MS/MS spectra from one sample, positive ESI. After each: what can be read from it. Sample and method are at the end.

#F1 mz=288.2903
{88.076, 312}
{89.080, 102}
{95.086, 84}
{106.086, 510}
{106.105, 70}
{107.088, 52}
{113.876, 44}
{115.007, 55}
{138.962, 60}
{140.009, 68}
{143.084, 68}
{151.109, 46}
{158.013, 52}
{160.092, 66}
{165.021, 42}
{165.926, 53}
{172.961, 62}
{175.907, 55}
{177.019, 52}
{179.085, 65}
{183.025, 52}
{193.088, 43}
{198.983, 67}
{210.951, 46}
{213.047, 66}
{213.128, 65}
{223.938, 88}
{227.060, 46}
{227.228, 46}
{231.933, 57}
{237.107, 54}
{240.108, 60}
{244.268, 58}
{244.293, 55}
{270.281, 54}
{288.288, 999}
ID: Composition C17H38NO2+; not identified further. RT = 5.6 min

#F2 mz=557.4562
{95.084, 164} [C7H11+]
{105.073, 108}
{109.101, 213} [C8H13+]
{117.071, 138} [C9H9+]
{119.086, 141} [C9H11+]
{129.073, 113}
{135.119, 164}
{137.135, 156}
{145.101, 297} [C11H13+]
{157.101, 161} [C12H13+]
{161.134, 243} [C12H17+]
{163.148, 183} [C12H19+]
{173.133, 172} [C13H17+]
{175.148, 540} [C13H19+]
{189.166, 156} [C14H21+]
{201.168, 138}
{203.180, 208} [C15H23+]
{211.151, 190}
{269.233, 135}
{293.245, 149}
{299.243, 179}
{301.212, 104}
{303.238, 220}
{311.234, 123}
{319.268, 108}
{331.254, 101}
{345.273, 131}
{387.325, 123} [C26H43O2+]
{409.310, 111}
{415.354, 109} [C28H47O2+]
{445.326, 111}
{451.354, 126}
{465.373, 102}
{521.430, 153}
{539.442, 107} [C36H59O3+ (H2O lost)]
{557.455, 999} [C36H61O4+ precursor]
ID: Ion formula probably C36H61O4+. RT = 6.8 min.
Chance of each structure for C36H60O4 [M+H]+: CCC=CCC=CCC=CCC=CCC=CCCCC(=O)OC(CCCCCCCC)CCCCCCC(=O)O, p=0.05; CCC=CCC=CCC=CCC=CCC=CCCCC(=O)OC(CCCCCC)CCCCCCCCC(=O)O, p=0.03; CCC=CCC=CCC=CCC=CCC=CCCCC(=O)OC(CC)CCCCCCCCCCCCC(=O)O, p=0.03; none of these, p=0.89

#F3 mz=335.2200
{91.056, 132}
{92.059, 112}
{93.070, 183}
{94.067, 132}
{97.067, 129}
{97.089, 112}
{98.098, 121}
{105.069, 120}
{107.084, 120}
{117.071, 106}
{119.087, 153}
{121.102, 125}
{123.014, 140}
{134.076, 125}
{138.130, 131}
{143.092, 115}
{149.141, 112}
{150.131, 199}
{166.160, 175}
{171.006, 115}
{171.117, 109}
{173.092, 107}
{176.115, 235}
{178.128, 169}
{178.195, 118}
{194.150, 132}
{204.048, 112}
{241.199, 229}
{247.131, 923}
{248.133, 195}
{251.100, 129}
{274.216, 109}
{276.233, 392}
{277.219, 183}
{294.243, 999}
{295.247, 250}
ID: Ion formula probably C18H32NaO4+. A better scan would help confirm this. Some main peaks are unassigned, so the spectrum may be mixed. RT = 6.9 min

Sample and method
Organism or sample type: Homo sapiens
MS platform: maXis
Material: breast milk
Method: RPLC positive mode, maXis impact HD
Study: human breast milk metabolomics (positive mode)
